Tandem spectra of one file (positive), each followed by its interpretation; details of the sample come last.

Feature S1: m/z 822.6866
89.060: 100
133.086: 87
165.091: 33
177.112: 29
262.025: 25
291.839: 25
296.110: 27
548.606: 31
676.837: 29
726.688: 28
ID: Fragments with one fitting formula: 165.091 C10H13O2+, 89.060 C4H9O2+. RT 544 s. Energy setting: 35.

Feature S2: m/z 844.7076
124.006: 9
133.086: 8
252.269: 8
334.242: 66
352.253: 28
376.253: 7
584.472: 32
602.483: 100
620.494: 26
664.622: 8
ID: No confident match or formula. The spectrum may be mixed. RT 550 s. Energy setting: 35.

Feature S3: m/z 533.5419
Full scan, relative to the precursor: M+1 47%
515.531: 100 <C35H67N2+ (H2O lost)>
533.542: 57 <precursor>
ID: Ion formula C35H69N2O+; adduct and structure open. This scan alone may not settle the call. RT 553 s. Energy setting: 35.

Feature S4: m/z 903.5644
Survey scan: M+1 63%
465.230: 19 <C29H29N4O2+>
493.262: 16
503.246: 45
521.256: 19
537.251: 99 <C32H33N4O4+>
538.259: 54 <C34H36NO5+>
565.246: 30 <C33H33N4O5+>
625.267: 85 <C35H37N4O7+>
885.555: 35 <C55H73N4O6+ (H2O lost)>
903.564: 100 <precursor>
ID: [M+H]+ of C55H74N4O7; a weak lead is C=Cc1c(C)c2cc3nc(c4c5nc(cc6[nH]c(cc1[nH]2)c(C)c6CC)C(C)=C5C(=O)OC4(O)C(=O)OC)C(CCC(=O)OCC=C(C)CCCC(C)CCCC(C)CCCC(C)C)C3C or something close to it. RT 554 s. Energy setting: 35.
Ranked candidates for C55H74N4O7 [M+H]+: 0.60 C=Cc1c(C)c2cc3nc(c4c5nc(cc6[nH]c(cc1[nH]2)c(C)c6CC)C(C)=C5C(=O)OC4(O)C(=O)OC)C(CCC(=O)OCC=C(C)CCCC(C)CCCC(C)CCCC(C)C)C3C; 0.40 other

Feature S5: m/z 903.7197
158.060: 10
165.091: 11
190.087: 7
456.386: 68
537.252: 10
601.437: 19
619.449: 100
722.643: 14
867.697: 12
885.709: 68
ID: Mass differences fit H2O to 885.709, 2 H2O to 867.697. RT 559 s. Energy setting: 35.

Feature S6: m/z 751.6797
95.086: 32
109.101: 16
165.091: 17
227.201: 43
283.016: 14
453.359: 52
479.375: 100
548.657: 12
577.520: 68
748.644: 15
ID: Fragments with one fitting formula: 109.101 C8H13+, 95.086 C7H11+. RT 563 s. Energy setting: 35.

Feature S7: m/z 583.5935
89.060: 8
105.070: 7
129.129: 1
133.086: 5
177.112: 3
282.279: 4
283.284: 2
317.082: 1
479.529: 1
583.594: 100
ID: Fragments with one fitting formula: 105.070 C8H9+, 89.060 C4H9O2+. The spectrum may be mixed. RT 567 s. Energy setting: 35.

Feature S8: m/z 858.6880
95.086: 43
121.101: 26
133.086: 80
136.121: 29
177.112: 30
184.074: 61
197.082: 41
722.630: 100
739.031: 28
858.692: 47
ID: Fragments with one fitting formula: 121.101 C9H13+, 95.086 C7H11+. The spectrum may be mixed. RT 570 s. Energy setting: 35.

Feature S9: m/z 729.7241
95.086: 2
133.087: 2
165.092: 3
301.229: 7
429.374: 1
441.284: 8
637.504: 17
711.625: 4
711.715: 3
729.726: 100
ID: Fragments with one fitting formula: 165.092 C10H13O2+, 95.086 C7H11+. The spectrum may be mixed. RT 570 s. Energy setting: 35.

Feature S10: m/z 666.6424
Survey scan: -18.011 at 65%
89.060: 15
133.086: 8
177.112: 7
264.269: 24 <C18H34N+>
282.280: 21 <C18H36NO+>
300.291: 14 <C18H38NO2+>
318.301: 9 <C18H40NO3+>
630.620: 16 <C42H80NO2+ (2 H2O lost)>
648.631: 100 <C42H82NO3+ (H2O lost)>
666.641: 34 <precursor>
ID: Tentatively the lipid Cer 42:1;O3 (C42H83NO4, [M+H]+). RT 572 s. Energy setting: 35.

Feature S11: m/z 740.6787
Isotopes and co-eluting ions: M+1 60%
374.380: 21
392.391: 22
406.408: 13
410.401: 12
439.346: 12
467.375: 14
692.928: 9
704.657: 29 <C45H86NO4+ (2 H2O lost)>
722.667: 100 <C45H88NO5+ (H2O lost)>
740.683: 21 <precursor>
ID: Ion formula probably C45H90NO6+. RT 584 s. Energy setting: 35.

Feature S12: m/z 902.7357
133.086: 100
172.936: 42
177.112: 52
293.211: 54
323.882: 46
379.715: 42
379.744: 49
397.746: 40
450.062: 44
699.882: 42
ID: No confident match or formula. The spectrum may be mixed. RT 584 s. Energy setting: 35.

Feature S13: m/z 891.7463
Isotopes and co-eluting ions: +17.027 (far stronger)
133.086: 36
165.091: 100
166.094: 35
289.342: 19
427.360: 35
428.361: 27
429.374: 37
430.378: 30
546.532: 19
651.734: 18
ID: Ion formula probably C58H99O6+. RT 588 s. Energy setting: 35.

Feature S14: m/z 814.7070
89.060: 27
133.086: 27
264.269: 100 <C18H34N+>
265.272: 96
266.276: 26
283.283: 11
616.631: 12
633.640: 12
634.642: 37
796.695: 50 <C48H95NO5P+ (H2O lost)>
ID: Likely the lipid CerP 48:1;O2 (C48H96NO6P, [M+H]+). The spectrum may be mixed. RT 590 s. Energy setting: 35.

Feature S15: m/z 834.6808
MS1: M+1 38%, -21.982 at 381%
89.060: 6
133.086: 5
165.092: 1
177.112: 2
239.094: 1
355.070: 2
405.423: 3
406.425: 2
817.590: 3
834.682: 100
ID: Ion formula C48H93NNaO8+; adduct and structure open. Another ion of the same compound would help confirm this. RT 590 s. Energy setting: 35.

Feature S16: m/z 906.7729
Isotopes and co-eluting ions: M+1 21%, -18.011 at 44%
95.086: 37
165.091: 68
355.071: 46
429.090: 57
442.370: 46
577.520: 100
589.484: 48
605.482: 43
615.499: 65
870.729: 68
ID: Ion formula probably C55H102NO8+. The selected precursor is its M+2 isotope peak. RT 603 s. Energy setting: 35.

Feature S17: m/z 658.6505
85.101: 16 <C6H13+>
87.044: 15 <C4H7O2+>
89.060: 100
133.086: 90
177.112: 36
227.201: 14 <C14H27O2+>
264.269: 82 <C18H34N+>
459.281: 38
641.485: 23
658.649: 15 <precursor>
ID: Tentatively the lipid Cer 44:2;O2 (C44H85NO3, [M+H-H2O]+). Another ion of the same compound would help confirm this. The spectrum may be mixed. RT 625 s. Energy setting: 35.

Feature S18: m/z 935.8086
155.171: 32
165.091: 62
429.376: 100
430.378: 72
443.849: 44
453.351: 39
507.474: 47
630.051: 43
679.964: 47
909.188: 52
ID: Ion formula probably C61H107O6+. This scan alone may not settle the call. RT 634 s. Energy setting: 35.

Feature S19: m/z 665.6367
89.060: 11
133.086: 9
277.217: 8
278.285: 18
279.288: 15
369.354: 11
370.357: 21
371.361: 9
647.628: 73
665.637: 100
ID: Fragments with one fitting formula: 89.060 C4H9O2+. The spectrum may be mixed. RT 637 s. Energy setting: 35.

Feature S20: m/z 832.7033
89.060: 14
109.101: 9 <C8H13+>
133.086: 12
135.117: 12 <C10H15+>
147.117: 13 <C11H15+>
161.133: 14 <C12H17+>
175.149: 10 <C13H19+>
177.112: 9
383.282: 8
397.384: 100 <C29H49+>
ID: Likely formula C51H90O7 ([M+NH4]+, ion C51H94NO7+). Class: Steroids and steroid derivatives. The spectrum may be mixed. RT 638 s. Energy setting: 35.
Ranked candidates for C51H90O7 [M+NH4]+: 0.14 CCCCCCCCCCCCCCCC(=O)OCC1OC(O)C(O)C(OC2CCC3(C)C(=CCC4C3CCC3(C)C(C(C)CCC(CC)C(C)C)CCC43)C2)C1O; 0.08 CCCCCCCCCCCCCCCC(=O)OC1C(OC2CCC3(C)C(=CCC4C3CCC3(C)C(C(C)CCC(CC)C(C)C)CCC43)C2)OC(CO)C(O)C1O; 0.07 Sitoindoside I, CCCCCCCCCCCCCCCC(=O)OCC1OC(OC2CCC3(C)C(=CCC4C3CCC3(C)C(C(C)CCC(CC)C(C)C)CCC43)C2)C(O)C(O)C1O; 0.71 other

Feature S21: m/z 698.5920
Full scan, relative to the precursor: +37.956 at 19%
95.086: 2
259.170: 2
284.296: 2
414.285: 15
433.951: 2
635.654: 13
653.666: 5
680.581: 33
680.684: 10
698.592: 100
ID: Mass differences fit H2O to 680.581. Fragments with one fitting formula: 95.086 C7H11+. RT 642 s. Energy setting: 35.

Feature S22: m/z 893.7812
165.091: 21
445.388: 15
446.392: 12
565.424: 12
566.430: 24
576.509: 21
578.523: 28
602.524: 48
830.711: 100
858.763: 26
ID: No confident match or formula. RT 645 s. Energy setting: 35.

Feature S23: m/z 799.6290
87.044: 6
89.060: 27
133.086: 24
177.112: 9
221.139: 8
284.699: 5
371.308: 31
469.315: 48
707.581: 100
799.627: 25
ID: Fragments with one fitting formula: 89.060 C4H9O2+, 87.044 C4H7O2+. The spectrum may be mixed. RT 652 s. Energy setting: 35.

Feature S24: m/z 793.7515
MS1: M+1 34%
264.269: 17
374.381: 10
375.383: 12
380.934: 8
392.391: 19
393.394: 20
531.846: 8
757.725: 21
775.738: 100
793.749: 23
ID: Ion formula C50H98NO5+; adduct and structure open. The selected precursor is its M+1 isotope peak. RT 655 s. Energy setting: 35.

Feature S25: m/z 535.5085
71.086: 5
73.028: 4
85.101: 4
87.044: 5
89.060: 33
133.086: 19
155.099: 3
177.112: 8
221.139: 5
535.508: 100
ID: Fragments with one fitting formula: 89.060 C4H9O2+, 87.044 C4H7O2+, 85.101 C6H13+, 73.028 C3H5O2+, 71.086 C5H11+. The spectrum may be mixed. RT 655 s. Energy setting: 35.

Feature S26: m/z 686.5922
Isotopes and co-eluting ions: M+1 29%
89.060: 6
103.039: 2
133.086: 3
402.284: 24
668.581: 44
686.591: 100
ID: Mass differences fit H2O to 668.581. Fragments with one fitting formula: 103.039 C4H7O3+, 89.060 C4H9O2+. RT 659 s. Energy setting: 35.

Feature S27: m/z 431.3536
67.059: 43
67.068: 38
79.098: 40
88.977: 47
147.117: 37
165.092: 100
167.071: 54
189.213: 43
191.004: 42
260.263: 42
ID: Ion formula probably C28H47O3+. Some main peaks are unassigned, so the spectrum may be mixed. RT 664 s. Energy setting: 35.

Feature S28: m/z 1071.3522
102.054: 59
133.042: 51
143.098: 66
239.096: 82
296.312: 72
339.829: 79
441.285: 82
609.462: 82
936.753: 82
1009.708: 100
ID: Likely siloxane background ion. This scan alone may not settle the call. RT 665 s. Energy setting: 35.

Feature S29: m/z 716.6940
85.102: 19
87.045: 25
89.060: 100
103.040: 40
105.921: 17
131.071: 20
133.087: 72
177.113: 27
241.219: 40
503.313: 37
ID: Fragments with one fitting formula: 131.071 C6H11O3+, 89.060 C4H9O2+, 87.045 C4H7O2+, 85.102 C6H13+. The spectrum may be mixed. RT 668 s. Energy setting: 35.

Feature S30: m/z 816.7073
89.060: 99
133.086: 100
177.112: 38
285.114: 30
517.426: 30 <C33H57O4+>
519.443: 32 <C33H59O4+>
521.457: 33 <C33H61O4+>
545.458: 43 <C35H61O4+>
547.472: 29 <C35H63O4+>
799.616: 50
ID: Ion formula probably C51H94NO6+. The spectrum may be mixed. RT 673 s. Energy setting: 35.

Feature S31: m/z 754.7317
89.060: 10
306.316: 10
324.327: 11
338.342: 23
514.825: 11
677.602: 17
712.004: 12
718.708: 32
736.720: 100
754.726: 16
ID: Mass differences fit H2O to 736.720, 2 H2O to 718.708. Fragments with one fitting formula: 89.060 C4H9O2+. RT 673 s. Energy setting: 35.

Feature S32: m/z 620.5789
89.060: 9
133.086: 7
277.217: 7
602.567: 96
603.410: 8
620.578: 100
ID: Mass differences fit H2O to 602.567. Candidate ion formulas, none certain: C43H74NO+ (32% of fragment height). If right, neutral C43H73NO, [M+H]+. The spectrum may be mixed. RT 675 s. Energy setting: 35.

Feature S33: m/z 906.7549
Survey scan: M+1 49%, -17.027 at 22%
165.091: 54 <C10H13O2+>
205.123: 6 <C13H17O2+>
311.092: 29 <C18H15O5+>
313.109: 8
325.902: 6
412.990: 6
577.390: 18
622.888: 7
843.687: 100 <C56H91O5+ (C2H9NO lost)>
871.721: 19 <C58H95O5+ (H2O + NH3 lost)>
ID: Ion formula probably C58H100NO6+. Another ion of the same compound would help confirm this. RT 676 s. Energy setting: 35.

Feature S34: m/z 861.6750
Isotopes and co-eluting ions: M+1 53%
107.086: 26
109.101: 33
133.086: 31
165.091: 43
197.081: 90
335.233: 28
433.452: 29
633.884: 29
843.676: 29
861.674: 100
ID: Fragments with one fitting formula: 109.101 C8H13+, 107.086 C8H11+. RT 680 s. Energy setting: 35.

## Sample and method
Organism or sample type: Homo sapiens
MS platform: Obitrap ID-X Tribrid
Run details: material: tibial bone; decomposition stage: Skeletonised; method: reversed-phase C18, positive ESI, lipidomics; clinical group: deceased body donor; time: 219 days post-mortem
Study: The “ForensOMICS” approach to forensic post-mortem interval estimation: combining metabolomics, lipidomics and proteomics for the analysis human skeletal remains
